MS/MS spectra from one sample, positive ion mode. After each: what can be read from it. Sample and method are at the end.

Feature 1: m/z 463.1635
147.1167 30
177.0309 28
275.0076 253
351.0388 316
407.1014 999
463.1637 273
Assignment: Neutral losses: C4H8 to 407.1014. Tentative formulas, best first: C20H33O8P2+ 0.16. Elutes at 4.3 min.

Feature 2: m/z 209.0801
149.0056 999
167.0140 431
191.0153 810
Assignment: Tentative composition C11H13O4+. A better scan would help confirm this. Much of the strong signal is not assigned to this ion. Elutes at 3.6 min.

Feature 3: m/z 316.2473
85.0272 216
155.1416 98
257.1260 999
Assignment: Tentative composition C17H34NO4+. Much of the strong signal is not assigned to this ion. Elutes at 3.5 min.

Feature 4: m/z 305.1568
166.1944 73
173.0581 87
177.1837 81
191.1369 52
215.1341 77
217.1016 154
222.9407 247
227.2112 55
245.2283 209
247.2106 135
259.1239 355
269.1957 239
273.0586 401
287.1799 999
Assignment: Tentative composition C12H26NaO7+. Another ion of the same compound would help confirm this. Much of the strong signal is not assigned to this ion. Elutes at 2.6 min.

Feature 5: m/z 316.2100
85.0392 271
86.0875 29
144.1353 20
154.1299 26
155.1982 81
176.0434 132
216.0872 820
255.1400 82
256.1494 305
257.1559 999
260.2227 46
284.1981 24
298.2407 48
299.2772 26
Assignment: Tentative composition C16H30NO5+. A better scan would help confirm this. Much of the strong signal is not assigned to this ion. Elutes at 3.2 min.

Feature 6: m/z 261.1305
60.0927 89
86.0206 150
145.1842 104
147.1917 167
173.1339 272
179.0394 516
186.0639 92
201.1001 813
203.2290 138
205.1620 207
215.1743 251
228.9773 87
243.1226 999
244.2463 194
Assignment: Tentative composition C10H22NaO6+. Another ion of the same compound would help confirm this. Elutes at 2.5 min.

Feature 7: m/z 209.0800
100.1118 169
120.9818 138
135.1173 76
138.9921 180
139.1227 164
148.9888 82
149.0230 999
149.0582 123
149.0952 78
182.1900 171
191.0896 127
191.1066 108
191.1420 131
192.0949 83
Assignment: Neutral losses: C2H4O2 to 149.0582. Tentative composition C11H13O4+. Elutes at 3.2 min.

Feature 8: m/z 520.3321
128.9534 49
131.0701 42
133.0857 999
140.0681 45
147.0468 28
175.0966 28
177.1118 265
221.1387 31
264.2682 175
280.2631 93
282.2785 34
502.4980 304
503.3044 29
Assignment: Fragment formulas: 280.2631 C18H34NO+, 264.2682 C18H34N+, 177.1118 C8H17O4+, 133.0857 C6H13O3+, 131.0701 C6H11O3+. Likely undecaethylene glycol, OCCOCCOCCOCCOCCOCCOCCOCCOCCOCCOCCO (C22H46O12, [M+NH4]+). Class: Organooxygen compounds. Elutes at 2.5 min.
Chance of each structure for C22H46O12 [M+NH4]+: undecaethylene glycol, OCCOCCOCCOCCOCCOCCOCCOCCOCCOCCOCCO (0.82); other (0.18)

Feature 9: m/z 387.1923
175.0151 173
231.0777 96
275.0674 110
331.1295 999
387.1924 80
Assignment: Neutral losses: C4H8 to 331.1295. Tentative formulas, best first: C19H32O6P+ 0.21. Elutes at 4.5 min.

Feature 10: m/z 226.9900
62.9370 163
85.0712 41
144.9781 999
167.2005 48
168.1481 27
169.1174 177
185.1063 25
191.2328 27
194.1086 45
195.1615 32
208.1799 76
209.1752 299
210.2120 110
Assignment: Likely inorganic or metal-containing ion. A better scan would help confirm this. Elutes at 2.7 min.

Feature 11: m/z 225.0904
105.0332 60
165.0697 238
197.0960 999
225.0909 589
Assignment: Neutral losses: CO to 197.0960, C2H4O2 to 165.0697. Main product ions: 197.0960 C14H13O+, 165.0697 C13H9+, 105.0332 C7H5O+. [M+H-H2O]+ of C15H14O3; best candidate, uncertain: methyl 2-hydroxy-2,2-diphenylacetate, COC(=O)C(O)(c1ccccc1)c1ccccc1. Elutes at 4.4 min.
Chance of each structure for C15H14O3 [M+H-H2O]+: methyl 2-hydroxy-2,2-diphenylacetate, COC(=O)C(O)(c1ccccc1)c1ccccc1 (0.69); other (0.31)

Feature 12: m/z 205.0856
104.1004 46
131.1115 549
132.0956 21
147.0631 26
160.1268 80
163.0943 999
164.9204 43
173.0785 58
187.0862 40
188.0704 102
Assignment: Tentative composition C12H13O3+. A better scan would help confirm this. Much of the strong signal is not assigned to this ion. Elutes at 2.8 min.

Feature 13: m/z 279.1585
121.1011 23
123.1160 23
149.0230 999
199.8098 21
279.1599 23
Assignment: [M+H]+ of C16H22O4; a weak lead is Dibutyl phthalate, CCCCOC(=O)c1ccccc1C(=O)OCCCC or something close to it. Class: Benzene and substituted derivatives. Elutes at 3.8 min.
Chance of each structure for C16H22O4 [M+H]+: Dibutyl phthalate, CCCCOC(=O)c1ccccc1C(=O)OCCCC (0.52); Diisobutyl phthalate, CC(C)COC(=O)c1ccccc1C(=O)OCC(C)C (0.07); MEHP, CCCCC(CC)COC(=O)c1ccccc1C(=O)O (0.05); other (0.36)

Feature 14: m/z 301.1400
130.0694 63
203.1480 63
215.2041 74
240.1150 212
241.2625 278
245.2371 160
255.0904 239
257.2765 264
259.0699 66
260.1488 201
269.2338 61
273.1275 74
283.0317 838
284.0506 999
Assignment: Tentative composition C16H22NaO4+. A better scan would help confirm this. Elutes at 3.0 min.

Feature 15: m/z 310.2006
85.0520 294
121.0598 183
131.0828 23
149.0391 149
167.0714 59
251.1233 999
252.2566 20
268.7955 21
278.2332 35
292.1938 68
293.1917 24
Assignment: Tentative composition C17H28NO4+. A better scan would help confirm this. Much of the strong signal is not assigned to this ion. Elutes at 2.8 min.

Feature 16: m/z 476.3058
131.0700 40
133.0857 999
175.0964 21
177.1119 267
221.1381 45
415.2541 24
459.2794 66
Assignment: Fragment formulas: 459.2794 C20H43O11+, 221.1381 C10H21O5+, 177.1119 C8H17O4+, 133.0857 C6H13O3+, 131.0700 C6H11O3+. Likely decaethylene glycol, OCCOCCOCCOCCOCCOCCOCCOCCOCCOCCO (C20H42O11, [M+NH4]+). Class: Organooxygen compounds. Elutes at 2.5 min.
Chance of each structure for C20H42O11 [M+NH4]+: decaethylene glycol, OCCOCCOCCOCCOCCOCCOCCOCCOCCOCCO (0.87); other (0.13)

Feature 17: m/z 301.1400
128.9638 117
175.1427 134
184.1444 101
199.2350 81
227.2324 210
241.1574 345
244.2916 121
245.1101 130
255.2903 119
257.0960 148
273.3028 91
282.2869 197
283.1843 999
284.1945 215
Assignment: Composition C16H22NaO4+; not identified further. Another ion of the same compound would help confirm this. Elutes at 4.4 min.

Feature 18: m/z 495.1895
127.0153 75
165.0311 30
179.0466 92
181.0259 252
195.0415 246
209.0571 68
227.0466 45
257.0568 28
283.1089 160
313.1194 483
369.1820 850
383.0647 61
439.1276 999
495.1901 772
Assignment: Neutral losses: C4H8 to 439.1276. Tentative formulas, best first: C21H37O9P2+ 0.82. If right, neutral C21H36O9P2, [M+H]+. Assuming C21H37O9P2+: assigned ions: 439.1276 C17H29O9P2+, 369.1820 C19H30O5P+, 313.1194 C15H22O5P+, 283.1089 C14H20O4P+, 195.0415 C6H12O5P+, 181.0259 C5H10O5P+. Elutes at 4.2 min.

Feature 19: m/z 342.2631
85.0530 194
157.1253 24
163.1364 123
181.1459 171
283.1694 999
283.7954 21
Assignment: Tentative composition C19H36NO4+. A better scan would help confirm this. Much of the strong signal is not assigned to this ion. Elutes at 3.7 min.

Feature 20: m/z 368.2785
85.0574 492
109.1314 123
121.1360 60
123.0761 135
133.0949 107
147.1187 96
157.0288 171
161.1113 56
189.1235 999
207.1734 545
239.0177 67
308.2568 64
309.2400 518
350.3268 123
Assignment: Fragment formulas: 308.2568 C19H34NO2+, 207.1734 C14H23O+. Tentative composition C21H38NO4+. Elutes at 4.0 min.

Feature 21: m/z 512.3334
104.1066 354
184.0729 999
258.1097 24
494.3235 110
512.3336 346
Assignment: Neutral losses: H2O to 494.3235. Peaks explained: 184.0729 C5H15NO4P+, 104.1066 C5H14NO+. A weak lead: LPC 16:0;O, C24H50NO8P, [M+H]+. Elutes at 3.5 min.

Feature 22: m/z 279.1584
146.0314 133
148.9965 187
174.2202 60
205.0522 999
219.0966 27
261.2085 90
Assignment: Composition C16H23O4+; not identified further. A better scan would help confirm this. Much of the strong signal is not assigned to this ion. Elutes at 3.0 min.

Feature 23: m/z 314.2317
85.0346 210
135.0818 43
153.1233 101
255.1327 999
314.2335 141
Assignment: Composition C17H32NO4+; not identified further. A better scan would help confirm this. Much of the strong signal is not assigned to this ion. Elutes at 3.1 min.

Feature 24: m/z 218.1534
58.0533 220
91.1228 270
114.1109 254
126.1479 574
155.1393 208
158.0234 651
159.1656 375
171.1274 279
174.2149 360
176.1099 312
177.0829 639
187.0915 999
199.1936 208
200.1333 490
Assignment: Tentative composition C14H20NO+. Much of the strong signal is not assigned to this ion. Elutes at 3.5 min.

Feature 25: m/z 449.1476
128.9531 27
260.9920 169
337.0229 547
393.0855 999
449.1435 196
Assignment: Neutral losses: C4H8 to 393.0855. Tentative formulas, best first: C20H25N4O6S+ 0.61. If right, neutral C20H24N4O6S, [M+H]+. Assuming C20H25N4O6S+: fragments: 393.0855 C16H17N4O6S+, 337.0229 C12H9N4O6S+, 260.9920 C6H5N4O6S+. Elutes at 3.1 min.

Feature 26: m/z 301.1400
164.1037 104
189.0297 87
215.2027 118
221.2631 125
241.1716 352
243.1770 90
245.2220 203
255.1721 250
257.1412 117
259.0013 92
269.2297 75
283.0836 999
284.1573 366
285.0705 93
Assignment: Tentative composition C16H22NaO4+. A better scan would help confirm this. Elutes at 3.5 min.

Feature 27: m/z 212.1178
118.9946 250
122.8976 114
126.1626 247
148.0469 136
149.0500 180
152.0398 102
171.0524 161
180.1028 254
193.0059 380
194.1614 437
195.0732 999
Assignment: Tentative composition C13H14N3+. A better scan would help confirm this. Much of the strong signal is not assigned to this ion. Elutes at 2.9 min.

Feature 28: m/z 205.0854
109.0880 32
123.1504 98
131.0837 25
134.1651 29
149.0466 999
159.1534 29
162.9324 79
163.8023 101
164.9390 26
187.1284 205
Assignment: Composition C12H13O3+; not identified further. A better scan would help confirm this. Much of the strong signal is not assigned to this ion. Elutes at 3.9 min.

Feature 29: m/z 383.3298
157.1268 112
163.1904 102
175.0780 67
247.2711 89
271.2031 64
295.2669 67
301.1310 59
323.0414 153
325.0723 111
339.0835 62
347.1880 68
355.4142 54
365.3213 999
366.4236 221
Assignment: Tentative composition C27H43O+. Elutes at 3.4 min.

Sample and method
Species: Homo sapiens
MS platform: LTQ Velos ETD
Method: LC-MS/MS lipidomics, positive mode
Clinical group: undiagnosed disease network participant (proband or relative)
Material: blood plasma
Study: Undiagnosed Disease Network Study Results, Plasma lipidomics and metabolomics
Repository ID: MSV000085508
